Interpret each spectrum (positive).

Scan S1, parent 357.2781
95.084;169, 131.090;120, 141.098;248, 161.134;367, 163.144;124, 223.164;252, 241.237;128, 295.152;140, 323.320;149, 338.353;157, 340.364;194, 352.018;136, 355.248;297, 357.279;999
Tentative composition C24H37O2+. This scan alone may not settle the call. Some main peaks are unassigned, so the spectrum may be mixed. tR 11.7 min.

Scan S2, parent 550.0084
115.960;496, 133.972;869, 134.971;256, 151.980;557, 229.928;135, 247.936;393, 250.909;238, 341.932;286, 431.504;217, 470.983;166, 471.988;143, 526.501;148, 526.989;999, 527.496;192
Likely inorganic or metal-containing ion. (p = 0.65). tR 11.1 min.

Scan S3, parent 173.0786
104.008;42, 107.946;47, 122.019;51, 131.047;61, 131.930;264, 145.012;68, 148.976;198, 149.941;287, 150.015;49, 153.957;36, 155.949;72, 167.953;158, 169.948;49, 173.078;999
Likely inorganic or metal-containing ion. This scan alone may not settle the call. (p = 0.78). tR 11.2 min.

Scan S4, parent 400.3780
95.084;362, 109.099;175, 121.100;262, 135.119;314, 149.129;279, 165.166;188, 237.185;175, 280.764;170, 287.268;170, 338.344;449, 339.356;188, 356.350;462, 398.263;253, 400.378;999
Tentative composition C24H50NO3+. tR 11.5 min.

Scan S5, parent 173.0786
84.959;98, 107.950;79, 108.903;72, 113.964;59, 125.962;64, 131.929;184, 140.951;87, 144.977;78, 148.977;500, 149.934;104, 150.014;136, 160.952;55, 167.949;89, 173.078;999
Likely inorganic or metal-containing ion. This scan alone may not settle the call. (p = 0.78). tR 11.2 min.

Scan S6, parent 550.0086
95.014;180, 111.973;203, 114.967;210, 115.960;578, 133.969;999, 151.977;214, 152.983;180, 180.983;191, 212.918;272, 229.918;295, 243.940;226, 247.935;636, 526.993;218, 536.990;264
Likely inorganic or metal-containing ion. (p = 0.65). tR 11.1 min.

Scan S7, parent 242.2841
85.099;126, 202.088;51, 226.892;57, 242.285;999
The ion is C16H36N+. tR 11.9 min.

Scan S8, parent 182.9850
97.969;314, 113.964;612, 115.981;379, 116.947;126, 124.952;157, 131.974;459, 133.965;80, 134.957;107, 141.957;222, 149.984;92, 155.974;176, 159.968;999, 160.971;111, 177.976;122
Likely inorganic or metal-containing ion. (p = 0.80). tR 11.3 min.

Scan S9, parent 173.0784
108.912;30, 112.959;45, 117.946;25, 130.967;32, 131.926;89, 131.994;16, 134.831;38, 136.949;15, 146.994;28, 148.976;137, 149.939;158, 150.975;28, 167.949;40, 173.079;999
Likely inorganic or metal-containing ion. (p = 0.80). tR 11.3 min.

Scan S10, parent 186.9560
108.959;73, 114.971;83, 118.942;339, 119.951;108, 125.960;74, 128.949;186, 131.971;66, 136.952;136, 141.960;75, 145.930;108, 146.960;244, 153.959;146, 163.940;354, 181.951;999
Likely inorganic or metal-containing ion. (p = 0.80). tR 11.1 min.

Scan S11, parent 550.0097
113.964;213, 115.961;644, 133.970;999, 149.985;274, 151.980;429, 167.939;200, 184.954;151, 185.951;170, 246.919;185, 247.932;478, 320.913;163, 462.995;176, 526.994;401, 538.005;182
Likely inorganic or metal-containing ion. (p = 0.65). tR 11.1 min.

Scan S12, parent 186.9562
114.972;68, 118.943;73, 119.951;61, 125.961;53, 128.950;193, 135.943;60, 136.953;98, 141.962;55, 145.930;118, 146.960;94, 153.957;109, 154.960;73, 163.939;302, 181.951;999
Likely inorganic or metal-containing ion. (p = 0.80). tR 11.1 min.

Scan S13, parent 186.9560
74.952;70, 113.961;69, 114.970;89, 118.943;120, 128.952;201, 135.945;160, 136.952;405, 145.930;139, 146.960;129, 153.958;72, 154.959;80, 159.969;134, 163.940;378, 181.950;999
Likely inorganic or metal-containing ion. (p = 0.80). tR 11.1 min.

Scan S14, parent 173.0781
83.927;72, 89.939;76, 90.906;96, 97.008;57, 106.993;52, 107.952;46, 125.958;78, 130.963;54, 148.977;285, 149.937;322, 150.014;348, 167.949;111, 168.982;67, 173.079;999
Likely inorganic or metal-containing ion. This scan alone may not settle the call. (p = 0.78). tR 11.2 min.

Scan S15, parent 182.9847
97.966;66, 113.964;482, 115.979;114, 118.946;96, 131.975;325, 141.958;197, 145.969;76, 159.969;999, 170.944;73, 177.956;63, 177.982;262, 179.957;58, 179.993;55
Likely inorganic or metal-containing ion. (p = 0.80). tR 11.4 min.

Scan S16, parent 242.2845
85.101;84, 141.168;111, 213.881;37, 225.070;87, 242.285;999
The ion is C16H36N+. tR 11.8 min.

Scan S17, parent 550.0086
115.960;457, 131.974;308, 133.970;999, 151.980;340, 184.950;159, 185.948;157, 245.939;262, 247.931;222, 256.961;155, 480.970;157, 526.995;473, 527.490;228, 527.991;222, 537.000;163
Likely inorganic or metal-containing ion. This scan alone may not settle the call. (p = 0.78). tR 11.1 min.

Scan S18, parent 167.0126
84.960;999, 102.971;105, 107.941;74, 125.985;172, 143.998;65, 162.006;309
Likely inorganic or metal-containing ion. (p = 0.80). tR 11.0 min.

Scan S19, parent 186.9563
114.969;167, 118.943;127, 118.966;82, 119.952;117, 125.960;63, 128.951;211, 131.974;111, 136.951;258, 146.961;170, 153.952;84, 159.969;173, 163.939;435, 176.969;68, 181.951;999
Likely inorganic or metal-containing ion. (p = 0.80). tR 11.1 min.

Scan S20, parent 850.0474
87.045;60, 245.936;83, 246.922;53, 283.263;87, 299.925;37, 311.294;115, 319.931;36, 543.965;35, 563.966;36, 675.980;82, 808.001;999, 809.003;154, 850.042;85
Mass differences fit C3H6 to 808.001. Small ions: 87.045 C4H7O2+. tR 11.9 min.

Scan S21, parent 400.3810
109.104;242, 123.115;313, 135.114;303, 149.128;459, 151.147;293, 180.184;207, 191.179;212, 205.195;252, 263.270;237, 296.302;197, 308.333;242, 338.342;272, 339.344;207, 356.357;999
Small ions: 149.128 C6H17N2O2+. tR 11.6 min.

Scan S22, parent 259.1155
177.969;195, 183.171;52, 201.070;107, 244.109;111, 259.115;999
Tentative composition C10H20NaO6+. This scan alone may not settle the call. tR 12.0 min.

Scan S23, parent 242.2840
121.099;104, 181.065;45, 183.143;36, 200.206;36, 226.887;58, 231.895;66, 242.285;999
Tentative composition C16H36N+. tR 11.9 min.

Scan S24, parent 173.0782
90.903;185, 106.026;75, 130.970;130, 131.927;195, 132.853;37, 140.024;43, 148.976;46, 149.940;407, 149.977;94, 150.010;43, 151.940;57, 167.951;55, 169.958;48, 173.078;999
Likely inorganic or metal-containing ion. (p = 0.80). tR 11.3 min.

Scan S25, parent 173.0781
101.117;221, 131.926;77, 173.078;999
Likely inorganic or metal-containing ion. This scan alone may not settle the call. (p = 0.78). tR 11.6 min.

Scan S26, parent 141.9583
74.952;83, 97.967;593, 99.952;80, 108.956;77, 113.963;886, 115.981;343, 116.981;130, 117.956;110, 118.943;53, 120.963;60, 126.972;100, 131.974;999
Likely inorganic or metal-containing ion. (p = 0.80). tR 11.1 min.

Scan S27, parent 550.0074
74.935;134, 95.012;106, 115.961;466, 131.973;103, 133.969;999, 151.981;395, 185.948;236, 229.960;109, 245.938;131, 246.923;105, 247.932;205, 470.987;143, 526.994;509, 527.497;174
Likely inorganic or metal-containing ion. (p = 0.80). tR 11.2 min.

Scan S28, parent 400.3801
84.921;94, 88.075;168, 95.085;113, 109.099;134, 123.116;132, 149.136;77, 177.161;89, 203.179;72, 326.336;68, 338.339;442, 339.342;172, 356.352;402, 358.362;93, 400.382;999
Small ions: 123.116 C9H15+, 95.085 C7H11+, 88.075 C4H10NO+. tR 11.6 min.

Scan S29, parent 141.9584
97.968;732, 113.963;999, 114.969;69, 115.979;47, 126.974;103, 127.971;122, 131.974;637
Likely inorganic or metal-containing ion. (p = 0.80). tR 11.2 min.

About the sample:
Organism or sample type: Homo sapiens
Instrument: maXis
Material: feces (swab extract)
Extract: 90% ethanol
Title: AMG 500 09202016
